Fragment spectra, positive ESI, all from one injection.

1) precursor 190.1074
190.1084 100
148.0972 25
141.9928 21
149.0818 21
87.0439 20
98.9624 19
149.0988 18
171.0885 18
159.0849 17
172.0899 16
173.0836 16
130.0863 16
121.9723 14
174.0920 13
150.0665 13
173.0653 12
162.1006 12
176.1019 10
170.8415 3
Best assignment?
Tentative composition C8H16NO4+. Retention 551 s.

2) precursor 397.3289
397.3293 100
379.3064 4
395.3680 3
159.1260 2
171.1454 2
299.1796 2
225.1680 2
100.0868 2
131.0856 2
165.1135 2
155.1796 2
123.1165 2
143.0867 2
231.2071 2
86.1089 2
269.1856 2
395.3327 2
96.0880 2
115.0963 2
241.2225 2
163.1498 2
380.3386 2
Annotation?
Tentative composition C22H46NaO4+. This ion alone may not settle the call. Retention 501 s.

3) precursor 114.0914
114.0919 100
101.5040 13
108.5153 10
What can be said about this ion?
Ion formula C6H12NO+; adduct and structure open. This scan alone may not settle the call. Retention 552 s.

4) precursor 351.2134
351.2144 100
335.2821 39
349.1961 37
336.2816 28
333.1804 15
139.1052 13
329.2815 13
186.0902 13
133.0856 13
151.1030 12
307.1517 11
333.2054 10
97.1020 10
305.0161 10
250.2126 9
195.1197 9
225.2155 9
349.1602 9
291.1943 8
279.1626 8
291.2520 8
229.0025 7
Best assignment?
Tentative composition C18H32NaO5+. This spectrum alone may not be enough to confirm it. Retention 559 s.

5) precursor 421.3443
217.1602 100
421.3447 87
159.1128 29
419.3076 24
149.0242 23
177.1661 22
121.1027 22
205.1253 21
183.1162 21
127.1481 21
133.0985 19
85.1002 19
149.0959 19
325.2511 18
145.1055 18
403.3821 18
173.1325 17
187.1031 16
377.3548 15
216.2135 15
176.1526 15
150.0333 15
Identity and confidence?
Tentative composition C30H45O+. This scan alone may not settle the call. Retention 541 s.

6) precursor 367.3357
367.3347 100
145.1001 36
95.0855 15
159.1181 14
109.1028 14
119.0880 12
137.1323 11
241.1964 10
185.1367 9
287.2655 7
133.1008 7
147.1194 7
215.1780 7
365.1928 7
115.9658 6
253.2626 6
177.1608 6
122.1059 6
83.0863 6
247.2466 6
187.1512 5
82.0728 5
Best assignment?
Ion formula C27H43+; adduct and structure open. Retention 499 s.

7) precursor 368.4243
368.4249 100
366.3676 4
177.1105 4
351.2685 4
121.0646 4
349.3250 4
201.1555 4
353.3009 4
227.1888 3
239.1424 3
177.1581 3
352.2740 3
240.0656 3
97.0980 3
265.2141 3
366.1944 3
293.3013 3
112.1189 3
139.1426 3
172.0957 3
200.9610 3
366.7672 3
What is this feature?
Tentative composition C25H54N+. This scan alone may not settle the call. Retention 542 s.

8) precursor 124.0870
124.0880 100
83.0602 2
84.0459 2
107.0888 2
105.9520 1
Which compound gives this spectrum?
Ion formula C6H10N3+; adduct and structure open. Retention 538 s.

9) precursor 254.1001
254.1002 100 precursor
172.0978 72 C8H14NO3+ (loss of C2H3NaO2)
173.1003 15
194.0780 11 C8H13NNaO3+ (loss of C2H4O2)
239.1458 6
111.0438 6 C6H7O2+
195.1086 6
195.0831 6
134.0015 6
137.1286 6
86.0572 5
135.1200 5
243.0910 5
87.0443 5 C4H7O2+
252.1252 5
95.0812 5
195.1364 5
153.0890 4 C7H14NaO2+
111.0795 3 C7H11O+
103.0742 3
169.1072 3
236.1301 2
Which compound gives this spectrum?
Tentative composition C10H17NNaO5+. Confidence 0.53. Retention 537 s.
Ranked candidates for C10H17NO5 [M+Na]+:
2-[acetyl(2-acetyloxyethyl)amino]ethyl acetate, CC(=O)OCCN(CCOC(C)=O)C(C)=O (0.46)
other (0.54)

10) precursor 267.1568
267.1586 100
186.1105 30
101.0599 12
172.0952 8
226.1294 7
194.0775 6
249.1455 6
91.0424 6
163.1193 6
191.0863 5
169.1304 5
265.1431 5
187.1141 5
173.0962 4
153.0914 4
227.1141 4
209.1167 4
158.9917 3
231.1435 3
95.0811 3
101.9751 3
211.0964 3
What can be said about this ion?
Precursor loses H2O to 249.1455. Retention 540 s.

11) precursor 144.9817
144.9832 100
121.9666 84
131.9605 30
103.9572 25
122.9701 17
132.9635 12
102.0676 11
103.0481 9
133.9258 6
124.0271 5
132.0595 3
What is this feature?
Reads as inorganic or metal-containing ion. Confidence 0.80. Retention 548 s.

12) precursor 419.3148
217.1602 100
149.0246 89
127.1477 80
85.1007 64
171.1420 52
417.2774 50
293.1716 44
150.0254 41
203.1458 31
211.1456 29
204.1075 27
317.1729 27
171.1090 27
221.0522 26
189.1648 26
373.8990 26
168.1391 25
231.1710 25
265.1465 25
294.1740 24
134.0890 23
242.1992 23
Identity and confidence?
Ion formula C26H43O4+; adduct and structure open. This scan alone may not settle the call. Much of the strong signal is not assigned to this ion. Retention 544 s.

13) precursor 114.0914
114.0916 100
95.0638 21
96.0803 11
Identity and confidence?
Ion formula C6H12NO+; adduct and structure open. Retention 554 s.

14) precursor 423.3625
423.3622 100 precursor
327.2691 50 C23H35O+ (loss of C7H12)
219.1750 38 C15H23O+
121.1019 26 C9H13+
328.2702 23
205.1948 22 C15H25+
339.2661 20 C24H35O+ (loss of C6H12)
161.1337 17
135.1179 16
109.1013 16 C8H13+
191.1782 15 C14H23+
175.1477 15 C13H19+
217.1949 15 C16H25+
177.1606 15
95.0859 14 C7H11+
107.0861 14 C8H11+
123.1148 14
149.1326 13 C11H17+
203.1779 13
201.1640 12 C15H21+
147.1165 11 C11H15+
309.2589 11 C23H33+
What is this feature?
C30H47O+; most likely C30H46O as [M+H]+. No structure assigned. Confidence 0.80. Retention 525 s.

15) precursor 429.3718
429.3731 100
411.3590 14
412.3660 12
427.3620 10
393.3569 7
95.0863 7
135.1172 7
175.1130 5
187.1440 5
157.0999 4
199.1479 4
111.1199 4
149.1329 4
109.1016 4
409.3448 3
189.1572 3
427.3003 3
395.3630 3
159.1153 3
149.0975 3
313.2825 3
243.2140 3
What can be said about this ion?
Tentative composition C29H49O2+. This scan alone may not settle the call. Retention 532 s.

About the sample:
Listed for the study as a whole: Homo sapiens, environmental samples
Instrument: maXis
Preparation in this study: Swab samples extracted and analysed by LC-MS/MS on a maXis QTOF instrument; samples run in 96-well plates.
Run details: material: house wall surface
Data set: Amazon skin and environmental samples
